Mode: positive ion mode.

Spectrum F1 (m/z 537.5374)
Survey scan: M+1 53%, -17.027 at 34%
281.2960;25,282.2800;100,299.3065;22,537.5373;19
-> Likely N-[2-(hexadecanoylamino)ethyl]hexadecanamide, CCCCCCCCCCCCCCCC(=O)NCCNC(=O)CCCCCCCCCCCCCCC or a close isomer (C34H68N2O2, [M+H]+). Retention 8.1 min. CE 35.
Peaks: m/z 281.2960 C18H37N2+; m/z 282.2800 C18H36NO+; m/z 299.3065 C18H39N2O+; m/z 537.5373 precursor
Ranked candidates for C34H68N2O2 [M+H]+: N-[2-(hexadecanoylamino)ethyl]hexadecanamide, CCCCCCCCCCCCCCCC(=O)NCCNC(=O)CCCCCCCCCCCCCCC 0.73; 2-hexyl-N-[2-(2-hexyldecanoylamino)ethyl]decanamide, CCCCCCCCC(CCCCCC)C(=O)NCCNC(=O)C(CCCCCC)CCCCCCCC 0.04; other 0.23

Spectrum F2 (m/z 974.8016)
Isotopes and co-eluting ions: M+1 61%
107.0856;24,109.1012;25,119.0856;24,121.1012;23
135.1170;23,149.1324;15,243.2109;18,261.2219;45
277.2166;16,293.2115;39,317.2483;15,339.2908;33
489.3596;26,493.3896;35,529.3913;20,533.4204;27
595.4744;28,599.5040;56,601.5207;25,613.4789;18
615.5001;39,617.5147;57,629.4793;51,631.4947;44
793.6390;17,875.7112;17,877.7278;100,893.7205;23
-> Small ions: 149.1324 C11H17+, 119.0856 C9H11+, 109.1012 C8H13+, 107.0856 C8H11+. Retention 8.1 min. CE 35.

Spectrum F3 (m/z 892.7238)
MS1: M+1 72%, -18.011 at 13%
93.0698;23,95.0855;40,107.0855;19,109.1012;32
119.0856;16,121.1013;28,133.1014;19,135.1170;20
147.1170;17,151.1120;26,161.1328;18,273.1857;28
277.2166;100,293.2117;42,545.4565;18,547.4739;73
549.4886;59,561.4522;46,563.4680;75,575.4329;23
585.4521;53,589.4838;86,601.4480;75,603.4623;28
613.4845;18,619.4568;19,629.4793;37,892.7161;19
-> Small ions: 161.1328 C12H17+, 151.1120 C10H15O+, 147.1170 C11H15+, 133.1014 C10H13+, 119.0856 C9H11+, 109.1012 C8H13+, 107.0855 C8H11+, 95.0855 C7H11+, 93.0698 C7H9+. Retention 8.1 min. CE 35.

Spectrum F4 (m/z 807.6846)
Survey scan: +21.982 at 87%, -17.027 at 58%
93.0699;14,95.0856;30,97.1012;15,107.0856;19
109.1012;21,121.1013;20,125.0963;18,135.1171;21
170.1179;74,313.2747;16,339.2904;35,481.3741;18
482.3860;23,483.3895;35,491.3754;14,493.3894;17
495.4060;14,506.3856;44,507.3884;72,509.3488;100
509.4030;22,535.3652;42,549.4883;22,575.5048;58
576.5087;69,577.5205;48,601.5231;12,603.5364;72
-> Small ions: 170.1179 C9H16NO2+, 125.0963 C8H13O+, 109.1012 C8H13+, 107.0856 C8H11+, 97.1012 C7H13+, 95.0856 C7H11+, 93.0699 C7H9+. Retention 8.1 min. CE 35.

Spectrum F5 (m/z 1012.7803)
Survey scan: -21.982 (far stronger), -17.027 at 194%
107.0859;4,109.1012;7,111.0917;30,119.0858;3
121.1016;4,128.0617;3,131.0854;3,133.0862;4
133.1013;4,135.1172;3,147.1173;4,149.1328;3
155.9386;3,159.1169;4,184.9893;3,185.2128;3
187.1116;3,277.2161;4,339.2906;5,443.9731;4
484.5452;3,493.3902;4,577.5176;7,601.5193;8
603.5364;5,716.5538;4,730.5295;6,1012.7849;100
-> Small ions: 159.1169 C12H15+, 149.1328 C11H17+, 147.1173 C11H15+, 133.1013 C10H13+, 133.0862 C6H13O3+, 131.0854 C10H11+, 119.0858 C9H11+, 111.0917 C6H11N2+, 109.1012 C8H13+, 107.0859 C8H11+. Retention 8.1 min. CE 35.

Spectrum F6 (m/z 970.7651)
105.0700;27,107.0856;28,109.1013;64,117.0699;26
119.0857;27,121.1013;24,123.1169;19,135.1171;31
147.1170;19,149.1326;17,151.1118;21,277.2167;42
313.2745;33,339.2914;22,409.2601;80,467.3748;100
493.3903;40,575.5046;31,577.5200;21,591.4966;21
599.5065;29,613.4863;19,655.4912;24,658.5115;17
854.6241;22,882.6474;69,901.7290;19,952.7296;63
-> Tentative composition C59H105NO7P+. This scan alone may not settle the call. Retention 8.1 min. CE 35.
Peaks: m/z 105.0700 C8H9+; m/z 107.0856 C8H11+; m/z 109.1013 C8H13+; m/z 117.0699 C9H9+; m/z 119.0857 C9H11+; m/z 123.1169 C9H15+; m/z 147.1170 C11H15+; m/z 149.1326 C11H17+; m/z 151.1118 C10H15O+; m/z 277.2167 C18H29O2+; m/z 313.2745 C19H37O3+; m/z 339.2914 C24H37N+•; m/z 575.5046 C37H67O4+; m/z 577.5200 C37H69O4+; m/z 658.5115 C41H71O4P+•; m/z 882.6474 C54H91O7P+•; m/z 952.7296 C59H101O7P+•

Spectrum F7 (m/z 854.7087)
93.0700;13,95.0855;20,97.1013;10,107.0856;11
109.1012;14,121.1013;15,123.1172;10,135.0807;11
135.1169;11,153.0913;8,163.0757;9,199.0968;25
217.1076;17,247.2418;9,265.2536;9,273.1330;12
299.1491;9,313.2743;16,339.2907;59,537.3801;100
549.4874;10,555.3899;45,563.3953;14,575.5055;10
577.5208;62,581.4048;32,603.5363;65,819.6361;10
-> Tentative composition C50H96NO9+. The spectrum may be mixed. Retention 8.1 min. CE 35.
Peaks: m/z 93.0700 C7H9+; m/z 95.0855 C7H11+; m/z 97.1013 C7H13+; m/z 107.0856 C8H11+; m/z 109.1012 C8H13+; m/z 123.1172 C9H15+; m/z 135.0807 C9H11O+; m/z 153.0913 C9H13O2+; m/z 163.0757 C10H11O2+; m/z 199.0968 C10H15O4+; m/z 217.1076 C10H17O5+; m/z 247.2418 C18H31+; m/z 265.2536 C18H33O+; m/z 273.1330 C13H21O6+; m/z 299.1491 C15H23O6+; m/z 313.2743 C19H37O3+; m/z 339.2907 C21H39O3+; m/z 549.4874 C35H65O4+; m/z 555.3899 C31H55O8+; m/z 575.5055 C37H67O4+; m/z 577.5208 C37H69O4+; m/z 603.5363 C39H71O4+

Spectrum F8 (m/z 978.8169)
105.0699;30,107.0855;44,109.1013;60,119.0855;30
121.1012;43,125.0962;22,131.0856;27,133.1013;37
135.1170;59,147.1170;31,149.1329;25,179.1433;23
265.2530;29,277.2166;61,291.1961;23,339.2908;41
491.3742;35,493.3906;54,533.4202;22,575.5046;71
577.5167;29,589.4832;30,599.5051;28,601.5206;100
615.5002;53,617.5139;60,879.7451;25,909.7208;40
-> Small ions: 149.1329 C11H17+, 147.1170 C11H15+, 133.1013 C10H13+, 131.0856 C10H11+, 125.0962 C8H13O+, 119.0855 C9H11+, 109.1013 C8H13+, 107.0855 C8H11+, 105.0699 C8H9+. Retention 8.1 min. CE 35.

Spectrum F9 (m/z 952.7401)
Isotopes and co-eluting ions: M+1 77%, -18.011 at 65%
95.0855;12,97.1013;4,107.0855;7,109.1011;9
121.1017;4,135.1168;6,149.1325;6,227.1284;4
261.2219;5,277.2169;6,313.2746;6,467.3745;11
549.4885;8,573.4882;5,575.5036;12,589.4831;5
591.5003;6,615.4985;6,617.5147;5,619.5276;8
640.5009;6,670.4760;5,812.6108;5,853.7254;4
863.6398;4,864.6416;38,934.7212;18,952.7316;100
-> Small ions: 149.1325 C11H17+, 109.1011 C8H13+, 107.0855 C8H11+, 97.1013 C7H13+, 95.0855 C7H11+. Retention 8.1 min. CE 35.

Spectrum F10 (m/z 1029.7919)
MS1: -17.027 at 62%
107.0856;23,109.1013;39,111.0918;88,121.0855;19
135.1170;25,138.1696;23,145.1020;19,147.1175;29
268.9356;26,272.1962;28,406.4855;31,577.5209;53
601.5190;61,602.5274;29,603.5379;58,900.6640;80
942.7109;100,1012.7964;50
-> Small ions: 147.1175 C11H15+, 145.1020 C11H13+, 111.0918 C6H11N2+, 109.1013 C8H13+, 107.0856 C8H11+. Retention 8.1 min. CE 35.

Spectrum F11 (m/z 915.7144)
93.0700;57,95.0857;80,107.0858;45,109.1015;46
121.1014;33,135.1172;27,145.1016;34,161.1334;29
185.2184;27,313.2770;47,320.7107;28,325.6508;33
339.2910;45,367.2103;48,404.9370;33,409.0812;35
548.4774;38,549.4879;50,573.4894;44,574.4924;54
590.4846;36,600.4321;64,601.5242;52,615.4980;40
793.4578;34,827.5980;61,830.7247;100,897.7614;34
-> Small ions: 145.1016 C11H13+, 109.1015 C8H13+, 107.0858 C8H11+, 95.0857 C7H11+, 93.0700 C7H9+. The spectrum may be mixed. Retention 8.1 min. CE 35.

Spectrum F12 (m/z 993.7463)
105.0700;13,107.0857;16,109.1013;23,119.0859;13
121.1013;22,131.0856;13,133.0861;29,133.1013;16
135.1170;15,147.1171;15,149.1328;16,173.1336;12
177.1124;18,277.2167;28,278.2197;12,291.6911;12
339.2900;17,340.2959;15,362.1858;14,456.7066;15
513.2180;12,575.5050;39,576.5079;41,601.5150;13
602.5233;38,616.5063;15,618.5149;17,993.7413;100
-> Small ions: 149.1328 C11H17+, 147.1171 C11H15+, 133.1013 C10H13+, 133.0861 C6H13O3+, 131.0856 C10H11+, 119.0859 C9H11+, 109.1013 C8H13+, 107.0857 C8H11+, 105.0700 C8H9+. Often a marker: 133.0861 (polyethylene glycol unit); isomers are possible. The spectrum may be mixed. Retention 8.1 min. CE 35.

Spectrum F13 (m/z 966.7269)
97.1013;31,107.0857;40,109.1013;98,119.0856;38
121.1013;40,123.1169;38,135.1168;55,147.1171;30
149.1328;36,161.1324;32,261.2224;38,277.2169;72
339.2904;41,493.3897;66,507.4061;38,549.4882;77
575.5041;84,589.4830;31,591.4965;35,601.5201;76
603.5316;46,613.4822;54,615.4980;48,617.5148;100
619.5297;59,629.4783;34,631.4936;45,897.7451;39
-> Small ions: 161.1324 C12H17+, 149.1328 C11H17+, 147.1171 C11H15+, 123.1169 C9H15+, 119.0856 C9H11+, 109.1013 C8H13+, 107.0857 C8H11+, 97.1013 C7H13+. The spectrum may be mixed. Retention 8.1 min. CE 35.

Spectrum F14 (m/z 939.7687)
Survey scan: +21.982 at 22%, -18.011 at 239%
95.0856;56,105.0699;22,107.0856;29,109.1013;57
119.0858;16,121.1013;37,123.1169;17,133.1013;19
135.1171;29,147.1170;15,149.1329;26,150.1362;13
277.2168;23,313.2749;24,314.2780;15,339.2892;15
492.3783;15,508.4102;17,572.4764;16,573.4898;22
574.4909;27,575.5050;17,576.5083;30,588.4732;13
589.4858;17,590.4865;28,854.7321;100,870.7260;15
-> Small ions: 149.1329 C11H17+, 147.1170 C11H15+, 133.1013 C10H13+, 123.1169 C9H15+, 119.0858 C9H11+, 109.1013 C8H13+, 107.0856 C8H11+, 105.0699 C8H9+, 95.0856 C7H11+. Retention 8.1 min. CE 35.

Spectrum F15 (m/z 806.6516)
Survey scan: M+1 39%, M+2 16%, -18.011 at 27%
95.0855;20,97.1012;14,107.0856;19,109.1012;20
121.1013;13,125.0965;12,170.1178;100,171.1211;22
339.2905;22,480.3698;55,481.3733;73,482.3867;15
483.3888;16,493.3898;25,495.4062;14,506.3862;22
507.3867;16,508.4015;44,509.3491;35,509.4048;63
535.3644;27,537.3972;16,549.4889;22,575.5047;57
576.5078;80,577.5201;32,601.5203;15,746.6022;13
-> Tentative composition C48H88NO8+. This scan alone may not settle the call. Retention 8.1 min. CE 35.
Peaks: m/z 95.0855 C7H11+; m/z 97.1012 C7H13+; m/z 107.0856 C8H11+; m/z 109.1012 C8H13+; m/z 125.0965 C8H13O+; m/z 170.1178 C9H16NO2+; m/z 339.2905 C21H39O3+; m/z 480.3698 C28H50NO5+; m/z 481.3733 C25H53O8+; m/z 493.3898 C30H53O5+; m/z 495.4062 C30H55O5+; m/z 506.3862 C30H52NO5+; m/z 508.4015 C30H54NO5+; m/z 509.3491 C29H49O7+; m/z 509.4048 C27H57O8+; m/z 535.3644 C31H51O7+; m/z 549.4889 C35H65O4+; m/z 575.5047 C37H67O4+; m/z 577.5201 C37H69O4+; m/z 601.5203 C39H69O4+

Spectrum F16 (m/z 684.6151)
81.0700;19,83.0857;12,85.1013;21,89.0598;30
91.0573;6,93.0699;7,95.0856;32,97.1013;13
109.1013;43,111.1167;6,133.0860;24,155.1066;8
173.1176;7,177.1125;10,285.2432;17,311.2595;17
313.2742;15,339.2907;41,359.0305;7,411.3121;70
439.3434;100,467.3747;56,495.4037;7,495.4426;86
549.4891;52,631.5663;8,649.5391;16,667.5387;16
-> Tentative composition C41H82NO6+. The spectrum may be mixed. Retention 8.1 min. CE 35.
Peaks: m/z 81.0700 C6H9+; m/z 83.0857 C6H11+; m/z 85.1013 C6H13+; m/z 93.0699 C7H9+; m/z 95.0856 C7H11+; m/z 97.1013 C7H13+; m/z 109.1013 C8H13+; m/z 111.1167 C8H15+; m/z 155.1066 C9H15O2+; m/z 173.1176 C9H17O3+; m/z 285.2432 C17H33O3+; m/z 311.2595 C19H35O3+; m/z 313.2742 C19H37O3+; m/z 339.2907 C21H39O3+; m/z 495.4426 C31H59O4+ (loss of C10H23NO2); m/z 631.5663 C41H75O4+ (loss of 2 H2O + NH3)

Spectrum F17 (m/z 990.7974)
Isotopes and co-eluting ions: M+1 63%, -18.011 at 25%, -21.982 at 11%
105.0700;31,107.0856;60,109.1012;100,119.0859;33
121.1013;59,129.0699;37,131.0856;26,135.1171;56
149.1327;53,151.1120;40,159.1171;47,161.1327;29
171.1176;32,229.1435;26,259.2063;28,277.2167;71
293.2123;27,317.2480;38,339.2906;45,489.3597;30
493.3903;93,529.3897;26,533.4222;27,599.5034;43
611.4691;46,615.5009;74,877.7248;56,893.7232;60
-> Small ions: 171.1176 C13H15+, 161.1327 C12H17+, 159.1171 C12H15+, 151.1120 C10H15O+, 149.1327 C11H17+, 131.0856 C10H11+, 129.0699 C10H9+, 119.0859 C9H11+, 109.1012 C8H13+, 107.0856 C8H11+, 105.0700 C8H9+. Retention 8.1 min. CE 35.

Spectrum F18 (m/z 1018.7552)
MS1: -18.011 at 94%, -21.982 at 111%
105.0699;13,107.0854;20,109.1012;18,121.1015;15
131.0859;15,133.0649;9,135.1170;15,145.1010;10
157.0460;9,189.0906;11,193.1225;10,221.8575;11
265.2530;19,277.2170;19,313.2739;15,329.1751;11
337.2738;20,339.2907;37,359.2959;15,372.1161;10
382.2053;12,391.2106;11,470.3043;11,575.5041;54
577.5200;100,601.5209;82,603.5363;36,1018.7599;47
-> Small ions: 145.1010 C11H13+, 131.0859 C10H11+, 109.1012 C8H13+, 107.0854 C8H11+, 105.0699 C8H9+. Retention 8.1 min. CE 35.

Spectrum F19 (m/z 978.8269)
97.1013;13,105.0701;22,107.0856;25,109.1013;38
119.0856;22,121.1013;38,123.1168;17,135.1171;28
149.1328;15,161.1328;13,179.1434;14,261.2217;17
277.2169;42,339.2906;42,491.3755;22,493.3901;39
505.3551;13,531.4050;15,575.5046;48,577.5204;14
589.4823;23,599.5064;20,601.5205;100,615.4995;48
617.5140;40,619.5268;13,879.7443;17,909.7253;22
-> Small ions: 161.1328 C12H17+, 149.1328 C11H17+, 123.1168 C9H15+, 119.0856 C9H11+, 109.1013 C8H13+, 107.0856 C8H11+, 105.0701 C8H9+, 97.1013 C7H13+. Retention 8.1 min. CE 35.

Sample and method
Organism: Homo sapiens
MS platform: Obitrap ID-X Tribrid
Study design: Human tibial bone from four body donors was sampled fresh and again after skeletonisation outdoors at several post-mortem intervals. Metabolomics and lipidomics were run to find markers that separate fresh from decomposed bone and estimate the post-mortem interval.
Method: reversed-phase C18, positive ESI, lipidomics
Decomposition stage: Fresh
Material: tibial bone
Clinical group: deceased body donor
Time: 2-10 days (fresh, pre-placement)
Project: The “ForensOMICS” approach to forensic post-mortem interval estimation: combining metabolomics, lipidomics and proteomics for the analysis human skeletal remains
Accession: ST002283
